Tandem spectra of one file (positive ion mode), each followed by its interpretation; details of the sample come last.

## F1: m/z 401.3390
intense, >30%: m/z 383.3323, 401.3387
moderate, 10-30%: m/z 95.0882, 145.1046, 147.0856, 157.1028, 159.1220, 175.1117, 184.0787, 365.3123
Neutral losses: H2O to 383.3323. Peaks explained: 383.3323 C27H43O+, 175.1117 C12H15O+, 157.1028 C12H13+. The ion is C27H45O2+. It comes off at 8.0 min.

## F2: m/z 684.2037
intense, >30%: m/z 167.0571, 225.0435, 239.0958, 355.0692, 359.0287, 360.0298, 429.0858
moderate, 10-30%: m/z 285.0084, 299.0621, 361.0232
Likely siloxane background ion. It comes off at 10.1 min.

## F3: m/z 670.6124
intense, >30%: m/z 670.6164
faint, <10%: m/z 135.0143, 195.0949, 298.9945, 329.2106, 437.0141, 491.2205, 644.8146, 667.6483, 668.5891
Tentative composition C44H80NO3+. A better scan would help confirm this. It comes off at 11.4 min.

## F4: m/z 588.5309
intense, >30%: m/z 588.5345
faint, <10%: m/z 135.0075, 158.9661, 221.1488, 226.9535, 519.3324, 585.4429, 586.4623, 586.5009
The ion is C36H71NNaO3+. This ion alone may not settle the call. It comes off at 9.9 min.

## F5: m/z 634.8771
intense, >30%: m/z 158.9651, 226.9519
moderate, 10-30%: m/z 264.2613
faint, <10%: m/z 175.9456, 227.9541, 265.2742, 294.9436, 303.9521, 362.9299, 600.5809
Likely inorganic or metal-containing ion. It comes off at 12.1 min.

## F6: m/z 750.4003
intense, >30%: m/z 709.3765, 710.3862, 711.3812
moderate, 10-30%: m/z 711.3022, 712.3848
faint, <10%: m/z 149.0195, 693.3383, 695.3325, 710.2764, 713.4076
Ranked ion formulas (unconfirmed): C37H61NNaO13+ (score 0.10, explains 68%). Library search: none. It comes off at 10.5 min.

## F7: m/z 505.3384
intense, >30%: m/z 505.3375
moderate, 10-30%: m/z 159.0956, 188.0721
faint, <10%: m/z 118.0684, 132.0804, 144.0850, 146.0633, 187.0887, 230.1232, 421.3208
The ion is C30H46N2NaO3+. This ion alone may not settle the call. It comes off at 7.8 min.

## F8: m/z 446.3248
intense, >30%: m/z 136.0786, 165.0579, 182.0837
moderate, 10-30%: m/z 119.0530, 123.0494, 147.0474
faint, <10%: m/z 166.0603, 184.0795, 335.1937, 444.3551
The ion is C27H44NO4+. A better scan would help confirm this. Some main peaks are unassigned, so the spectrum may be mixed. It comes off at 6.9 min.

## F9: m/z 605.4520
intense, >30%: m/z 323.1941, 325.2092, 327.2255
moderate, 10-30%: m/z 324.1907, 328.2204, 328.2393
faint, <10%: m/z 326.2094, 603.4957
Ranked ion formulas (unconfirmed): C33H66O7P+ (score 0.50, explains 88%). The first would be C33H65O7P as [M+H]+. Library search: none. It comes off at 9.5 min.

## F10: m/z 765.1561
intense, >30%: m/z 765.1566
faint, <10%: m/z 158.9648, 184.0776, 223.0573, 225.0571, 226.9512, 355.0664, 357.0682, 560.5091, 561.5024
Likely siloxane background ion. A better scan would help confirm this. It comes off at 9.5 min.

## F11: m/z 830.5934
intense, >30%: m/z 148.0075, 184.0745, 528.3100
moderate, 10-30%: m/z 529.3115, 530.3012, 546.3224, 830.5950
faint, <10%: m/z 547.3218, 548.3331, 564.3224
Tentative composition C45H85NO10P+. It comes off at 8.5 min.

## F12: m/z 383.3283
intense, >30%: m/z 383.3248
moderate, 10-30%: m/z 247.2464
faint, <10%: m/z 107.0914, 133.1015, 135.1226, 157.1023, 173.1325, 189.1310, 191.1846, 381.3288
Fragments with one fitting formula: 157.1023 C12H13+, 133.1015 C10H13+. No formula scored well. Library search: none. It comes off at 9.0 min.

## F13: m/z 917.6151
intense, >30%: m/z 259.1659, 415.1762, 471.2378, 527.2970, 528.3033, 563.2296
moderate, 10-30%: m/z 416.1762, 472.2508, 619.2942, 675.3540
Main product ions: 675.3540 C40H51O9+, 619.2942 C36H43O9+, 563.2296 C32H35O9+, 527.2970 C31H43O7+, 471.2378 C27H35O7+, 415.1762 C23H27O7+. [M+H]+ of C56H84O10; best candidate, uncertain: CC(C)(C)c1cc(CCC(=O)OCC(CO)(COC(=O)CCc2cc(C(C)(C)C)c(O)c(C(C)(C)C)c2)COC(=O)CCc2cc(C(C)(C)C)c(O)c(C(C)(C)C)c2)cc(C(C)(C)C)c1O. It comes off at 8.6 min.
Chance of each structure for C56H84O10 [M+H]+: 0.69 CC(C)(C)c1cc(CCC(=O)OCC(CO)(COC(=O)CCc2cc(C(C)(C)C)c(O)c(C(C)(C)C)c2)COC(=O)CCc2cc(C(C)(C)C)c(O)c(C(C)(C)C)c2)cc(C(C)(C)C)c1O | 0.31 not listed

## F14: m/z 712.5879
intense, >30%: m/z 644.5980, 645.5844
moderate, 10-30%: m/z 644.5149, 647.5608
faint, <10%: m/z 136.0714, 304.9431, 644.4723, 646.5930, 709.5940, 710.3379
Ranked ion formulas (unconfirmed): C45H78NO5+ (score 0.11, explains 68%). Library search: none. It comes off at 11.5 min.

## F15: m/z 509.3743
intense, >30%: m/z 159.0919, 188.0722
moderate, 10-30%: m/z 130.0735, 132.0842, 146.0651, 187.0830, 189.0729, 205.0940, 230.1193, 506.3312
Ranked ion formulas (unconfirmed): C29H53N2O3S+ (score 0.10, explains 84%). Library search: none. It comes off at 7.9 min.

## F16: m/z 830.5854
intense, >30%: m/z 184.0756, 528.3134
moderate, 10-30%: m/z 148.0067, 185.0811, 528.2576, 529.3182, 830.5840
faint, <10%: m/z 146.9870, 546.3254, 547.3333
Tentative composition C45H85NO10P+. Class: Glycerophospholipids. It comes off at 7.9 min.

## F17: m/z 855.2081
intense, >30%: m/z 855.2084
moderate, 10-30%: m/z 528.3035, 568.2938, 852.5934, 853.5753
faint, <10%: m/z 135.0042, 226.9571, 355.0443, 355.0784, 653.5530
Tentative composition C42H40NaO18+. A better scan would help confirm this. It comes off at 9.3 min.

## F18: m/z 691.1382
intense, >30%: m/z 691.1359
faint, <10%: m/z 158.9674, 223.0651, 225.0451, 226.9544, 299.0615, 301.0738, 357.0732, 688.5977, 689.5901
Likely inorganic or metal-containing ion. A better scan would help confirm this. It comes off at 9.1 min.

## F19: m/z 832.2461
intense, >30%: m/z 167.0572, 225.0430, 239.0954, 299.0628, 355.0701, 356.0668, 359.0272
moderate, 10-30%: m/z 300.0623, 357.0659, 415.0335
Likely siloxane background ion. It comes off at 11.9 min.

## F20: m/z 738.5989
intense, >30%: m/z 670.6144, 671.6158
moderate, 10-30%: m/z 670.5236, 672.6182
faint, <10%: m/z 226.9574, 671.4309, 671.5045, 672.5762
Tentative composition C45H81NNaO5+. This ion alone may not settle the call. It comes off at 11.4 min.

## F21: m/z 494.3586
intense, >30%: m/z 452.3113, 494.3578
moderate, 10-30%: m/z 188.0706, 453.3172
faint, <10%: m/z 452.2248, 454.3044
Neutral losses: C3H6 to 452.3113. Tentative composition C25H53NO6P+. A better scan would help confirm this. It comes off at 8.3 min.
Chance of each structure for C25H52NO6P [M+H]+: 0.09 CCCCCCCCCCCCCCCCC(COP(=O)([O-])OCC[N+](C)(C)C)OC(C)=O | 0.05 CCCCCCCCCCCCCCCCCC1OCC(OP(=O)([O-])OCC[N+](C)(C)C)O1 | 0.86 not listed

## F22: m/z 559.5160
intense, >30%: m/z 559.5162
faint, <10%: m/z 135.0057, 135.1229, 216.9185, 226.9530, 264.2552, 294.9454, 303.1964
Likely inorganic or metal-containing ion. A better scan would help confirm this. It comes off at 9.8 min.

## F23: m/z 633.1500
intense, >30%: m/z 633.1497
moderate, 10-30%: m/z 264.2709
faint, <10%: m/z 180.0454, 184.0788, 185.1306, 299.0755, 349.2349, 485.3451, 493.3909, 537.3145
Likely siloxane background ion. A better scan would help confirm this. It comes off at 8.1 min.

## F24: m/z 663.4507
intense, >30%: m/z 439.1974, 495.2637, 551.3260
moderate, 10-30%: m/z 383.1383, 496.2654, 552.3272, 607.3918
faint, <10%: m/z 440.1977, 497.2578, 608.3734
Neutral losses: C4H8 to 607.3918. Likely Tris(2,4-di-tert-butylphenyl)phosphate, CC(C)(C)c1ccc(OP(=O)(Oc2ccc(C(C)(C)C)cc2C(C)(C)C)Oc2ccc(C(C)(C)C)cc2C(C)(C)C)c(C(C)(C)C)c1 (C42H63O4P, [M+H]+). It comes off at 9.8 min.
Chance of each structure for C42H63O4P [M+H]+: 0.82 Tris(2,4-di-tert-butylphenyl)phosphate, CC(C)(C)c1ccc(OP(=O)(Oc2ccc(C(C)(C)C)cc2C(C)(C)C)Oc2ccc(C(C)(C)C)cc2C(C)(C)C)c(C(C)(C)C)c1 | 0.18 not listed

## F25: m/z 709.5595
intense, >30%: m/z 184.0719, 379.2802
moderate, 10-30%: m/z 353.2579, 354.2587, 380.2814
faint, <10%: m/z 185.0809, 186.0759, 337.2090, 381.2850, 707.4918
Tentative composition C39H79N2NaO5P+. This ion alone may not settle the call. It comes off at 7.3 min.

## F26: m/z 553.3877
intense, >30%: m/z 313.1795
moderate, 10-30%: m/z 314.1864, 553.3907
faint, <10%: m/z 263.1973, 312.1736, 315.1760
C30H58NaO5S+; most likely C30H58O5S as [M+Na]+. No structure assigned. It comes off at 8.8 min.
Chance of each structure for C30H58O5S [M+Na]+: 0.37 Didodecyl 3,3'-sulphinylbispropionate, CCCCCCCCCCCCOC(=O)CC[S+]([O-])CCC(=O)OCCCCCCCCCCCC | 0.63 not listed

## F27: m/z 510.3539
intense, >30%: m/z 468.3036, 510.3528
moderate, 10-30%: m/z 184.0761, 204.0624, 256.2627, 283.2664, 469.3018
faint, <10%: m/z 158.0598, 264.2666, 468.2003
The ion is C30H49NNaO4+. This ion alone may not settle the call. It comes off at 7.7 min.

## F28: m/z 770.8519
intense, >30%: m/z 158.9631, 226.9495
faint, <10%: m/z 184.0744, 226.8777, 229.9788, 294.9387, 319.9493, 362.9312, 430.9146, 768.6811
Likely salt cluster ion: C11H7O18F6Na10+. It comes off at 12.1 min.

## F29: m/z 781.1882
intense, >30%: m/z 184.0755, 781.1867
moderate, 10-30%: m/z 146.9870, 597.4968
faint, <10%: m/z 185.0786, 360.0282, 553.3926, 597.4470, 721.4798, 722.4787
Likely siloxane background ion. A better scan would help confirm this. It comes off at 8.9 min.

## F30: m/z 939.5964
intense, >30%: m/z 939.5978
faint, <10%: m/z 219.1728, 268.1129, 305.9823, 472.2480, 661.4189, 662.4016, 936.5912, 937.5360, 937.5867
Tentative composition C51H88O13P+. A better scan would help confirm this. It comes off at 8.6 min.

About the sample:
Source given for the study: animalia
Mass spectrometer: maXis
Preparation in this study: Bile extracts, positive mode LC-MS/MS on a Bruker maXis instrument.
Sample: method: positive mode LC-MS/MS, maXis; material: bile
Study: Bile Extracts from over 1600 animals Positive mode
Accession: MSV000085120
